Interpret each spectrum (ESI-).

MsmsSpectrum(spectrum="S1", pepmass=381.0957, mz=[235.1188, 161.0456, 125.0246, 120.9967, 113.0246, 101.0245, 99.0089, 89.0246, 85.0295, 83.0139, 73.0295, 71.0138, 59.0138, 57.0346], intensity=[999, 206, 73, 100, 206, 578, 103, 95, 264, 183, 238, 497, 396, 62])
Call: Ion C15H22ClO9-, likely [M-H]- of C15H23ClO9; structure open. Energy setting: 27.5.
Possible structures (probability): Deutzioside, CC1=COC(OC2OC(CO)C(O)C(O)C2O)C2C3OC3C(O)C12 as [M+Cl]-, p=9% | CC1=COC(OC2OC(CO)C(O)C(O)C2O)C2C(O)C(Cl)C(O)C12 as [M-H]-, p=6% | CC1(O)C(O)C(O)C(OC2OC=CC3CCC(O)C32)OC1(O)C(O)Cl as [M-H]-, p=4% | OCC1OC(OC2OC=CC3C(O)CC(O)(CCl)C23)C(O)C(O)C1O as [M-H]-, p=4% | something else, p=77%
Peak formulas, by exact mass: 235.1188 C10H19O6- | 161.0456 C6H9O5- | 125.0246 C6H5O3- | 113.0246 C5H5O3- | 101.0245 C4H5O3- | 99.0089 C4H3O3- | 89.0246 C3H5O3- | 85.0295 C4H5O2- | 83.0139 C4H3O2- | 73.0295 C3H5O2- | 71.0138 C3H3O2- | 59.0138 C2H3O2- | 57.0346 C3H5O-

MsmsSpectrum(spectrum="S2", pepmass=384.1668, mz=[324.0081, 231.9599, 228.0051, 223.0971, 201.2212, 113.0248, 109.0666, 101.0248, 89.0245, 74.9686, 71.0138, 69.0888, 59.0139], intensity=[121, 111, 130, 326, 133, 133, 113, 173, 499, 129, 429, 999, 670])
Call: Best ion formula, uncertain: C18H26NO8-. Energy setting: 27.5.
Peak formulas, by exact mass: 223.0971 C12H15O4- | 113.0248 C5H5O3- | 109.0666 C7H9O- | 101.0248 C4H5O3- | 89.0245 C3H5O3- | 71.0138 C3H3O2- | 59.0139 C2H3O2-

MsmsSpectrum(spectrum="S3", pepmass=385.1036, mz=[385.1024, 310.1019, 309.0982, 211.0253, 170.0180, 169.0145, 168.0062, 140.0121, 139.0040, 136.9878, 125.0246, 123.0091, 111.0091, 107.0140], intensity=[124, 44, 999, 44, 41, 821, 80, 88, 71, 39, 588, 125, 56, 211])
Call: Best ion formula, uncertain: C19H17N2O7-. Energy setting: 27.5.
Peak formulas, by exact mass: 385.1024 C19H17N2O7- precursor | 211.0253 C9H7O6- | 169.0145 C7H5O5- | 125.0246 C6H5O3- | 111.0091 C5H3O3-

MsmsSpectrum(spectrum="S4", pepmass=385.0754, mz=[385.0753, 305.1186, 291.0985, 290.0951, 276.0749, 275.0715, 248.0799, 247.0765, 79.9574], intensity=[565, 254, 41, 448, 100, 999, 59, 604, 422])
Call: Ion C20H17O6S-, likely [M-H]- of C20H18O6S; structure open. Energy setting: 27.5.
Peak formulas, by exact mass: 385.0753 C20H17O6S- precursor | 305.1186 C20H17O3- loss of SO3 | 290.0951 C19H14O3-• | 275.0715 C18H11O3- | 247.0765 C17H11O2-

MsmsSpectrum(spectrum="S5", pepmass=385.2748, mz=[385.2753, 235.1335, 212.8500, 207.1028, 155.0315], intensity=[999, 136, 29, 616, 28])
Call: Ion C25H37O3-, likely [M-H]- of C25H38O3; structure open. Energy setting: 27.5.
Peak formulas, by exact mass: 385.2753 C25H37O3- precursor | 235.1335 C14H19O3- | 207.1028 C12H15O3-

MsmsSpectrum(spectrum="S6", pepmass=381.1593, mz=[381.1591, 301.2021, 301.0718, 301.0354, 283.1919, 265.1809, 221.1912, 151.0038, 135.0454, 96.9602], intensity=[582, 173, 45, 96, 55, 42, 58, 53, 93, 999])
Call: Neutral losses: SO3 to 301.2021. Ranked ion formulas (unconfirmed): C16H29O8S- (77% of fragment height). Assuming C16H29O8S-: assigned ions: 301.2021 C16H29O5-, 283.1919 C16H27O4-, 221.1912 C15H25O-, 135.0454 C8H7O2-, 96.9602 HO4S-. Energy setting: 27.5.

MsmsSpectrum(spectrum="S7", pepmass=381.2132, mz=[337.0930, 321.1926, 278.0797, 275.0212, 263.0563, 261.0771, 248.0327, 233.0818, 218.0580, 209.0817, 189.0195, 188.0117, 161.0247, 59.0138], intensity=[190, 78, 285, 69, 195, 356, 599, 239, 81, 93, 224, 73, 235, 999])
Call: Best ion formula, uncertain: C17H33O9-. Some main peaks are unassigned, so the spectrum may be mixed. Energy setting: 27.5.

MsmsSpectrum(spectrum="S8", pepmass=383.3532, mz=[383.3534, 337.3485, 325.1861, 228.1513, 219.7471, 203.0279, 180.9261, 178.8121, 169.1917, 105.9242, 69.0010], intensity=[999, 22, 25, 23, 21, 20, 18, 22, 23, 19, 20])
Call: Best ion formula, uncertain: C24H47O3-. Energy setting: 27.5.

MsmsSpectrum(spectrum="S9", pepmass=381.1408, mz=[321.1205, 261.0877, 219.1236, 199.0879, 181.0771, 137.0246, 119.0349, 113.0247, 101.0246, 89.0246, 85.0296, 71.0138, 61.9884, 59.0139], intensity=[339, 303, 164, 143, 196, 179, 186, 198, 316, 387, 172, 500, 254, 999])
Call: Best ion formula, uncertain: C15H25O11-. Energy setting: 27.5.
Peak formulas, by exact mass: 321.1205 C13H21O9- loss of C2H4O2 | 219.1236 C10H19O5- | 137.0246 C7H5O3- | 119.0349 C4H7O4- | 113.0247 C5H5O3- | 101.0246 C4H5O3- | 89.0246 C3H5O3- | 85.0296 C4H5O2- | 71.0138 C3H3O2- | 59.0139 C2H3O2-

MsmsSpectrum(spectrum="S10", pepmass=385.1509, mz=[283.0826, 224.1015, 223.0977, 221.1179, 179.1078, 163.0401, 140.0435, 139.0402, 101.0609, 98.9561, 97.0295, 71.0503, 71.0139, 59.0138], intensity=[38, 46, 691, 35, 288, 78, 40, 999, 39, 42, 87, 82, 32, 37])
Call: Ion C18H25O9-, likely [M-H]- of C18H26O9; structure open. Energy setting: 27.5.
Peak formulas, by exact mass: 223.0977 C12H15O4- | 179.1078 C11H15O2- | 163.0401 C9H7O3- | 139.0402 C7H7O3- | 97.0295 C5H5O2- | 71.0503 C4H7O-

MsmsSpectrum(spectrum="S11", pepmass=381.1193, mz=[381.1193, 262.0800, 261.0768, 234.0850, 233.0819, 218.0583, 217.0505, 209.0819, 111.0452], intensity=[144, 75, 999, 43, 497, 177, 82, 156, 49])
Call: Tentatively CC(C)c1cc(=O)c2c(O)cc(O)c(C3OC(CO)C(O)C(O)C3O)c2o1 or a related isomer (C18H22O9, [M-H]-). Likely class: Organooxygen compounds. Energy setting: 27.5.
Possible structures for C18H22O9 [M-H]- (probability): CC(C)c1cc(=O)c2c(O)cc(O)c(C3OC(CO)C(O)C(O)C3O)c2o1, p=31% | CC(C)c1cc(=O)c2c(O)c(C3OC(CO)C(O)C(O)C3O)c(O)cc2o1, p=3% | something else, p=66%
Peak formulas, by exact mass: 381.1193 C18H21O9- precursor | 261.0768 C14H13O5- | 233.0819 C13H13O4- | 218.0583 C12H10O4-• | 217.0505 C12H9O4- | 209.0819 C11H13O4- | 111.0452 C6H7O2-

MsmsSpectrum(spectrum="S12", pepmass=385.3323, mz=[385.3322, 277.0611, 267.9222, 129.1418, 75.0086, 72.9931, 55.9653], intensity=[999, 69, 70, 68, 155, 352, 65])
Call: Best ion formula, uncertain: C23H45O4-. Energy setting: 27.5.
Peak formulas, by exact mass: 385.3322 C23H45O4- precursor | 75.0086 C2H3O3- | 72.9931 C2HO3-

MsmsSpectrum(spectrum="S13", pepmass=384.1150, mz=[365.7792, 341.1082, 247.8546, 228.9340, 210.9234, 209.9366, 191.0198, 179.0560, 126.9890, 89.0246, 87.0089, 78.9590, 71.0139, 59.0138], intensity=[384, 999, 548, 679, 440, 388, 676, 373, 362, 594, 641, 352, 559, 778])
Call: Best ion formula, uncertain: C13H22NO12-. Energy setting: 27.5.
Possible structures (probability): OCC1N=C(O)C(O)C(O)C1OC1OC(CO)C(O)C(O)C1O as [M+HCOO]-, p=14% | NC(=O)C1(CO)OC(OC2C(CO)OC(O)C(O)C2O)C(O)C(O)C1O as [M-H]-, p=3% | something else, p=83%
Peak formulas, by exact mass: 341.1082 C12H21O11- loss of HNCO | 191.0198 C6H7O7- | 179.0560 C6H11O6- | 126.9890 CH3O7- | 89.0246 C3H5O3- | 87.0089 C3H3O3- | 71.0139 C3H3O2- | 59.0138 C2H3O2-

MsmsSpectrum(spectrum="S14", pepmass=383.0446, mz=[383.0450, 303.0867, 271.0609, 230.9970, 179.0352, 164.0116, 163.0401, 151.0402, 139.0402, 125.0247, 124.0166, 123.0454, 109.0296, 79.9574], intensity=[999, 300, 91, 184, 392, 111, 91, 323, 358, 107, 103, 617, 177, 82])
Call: Best ion formula, uncertain: C16H15O9S-. Energy setting: 27.5.
Peak formulas, by exact mass: 383.0450 C16H15O9S- precursor | 303.0867 C16H15O6- loss of SO3 | 271.0609 C15H11O5- | 230.9970 C8H7O6S- | 179.0352 C9H7O4- | 163.0401 C9H7O3- | 151.0402 C8H7O3- | 139.0402 C7H7O3- | 125.0247 C6H5O3- | 124.0166 C6H4O3-• | 123.0454 C7H7O2- | 109.0296 C6H5O2-

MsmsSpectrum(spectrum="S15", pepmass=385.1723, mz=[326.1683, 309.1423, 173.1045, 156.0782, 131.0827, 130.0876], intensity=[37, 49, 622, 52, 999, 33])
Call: Low-mass fragments fit 173.1045 C6H13N4O2-, 156.0782 C6H10N3O2-, 131.0827 C5H11N2O2-. Ranked ion formulas (unconfirmed): C16H25N4O7- (79% of fragment height). Energy setting: 27.5.

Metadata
Organism listed for the study: Callistemon rigidus
Acquired on: Q Exactive
Study: Reference metabolome of Callistemon rigidus, several tissues, redundant spectra removed
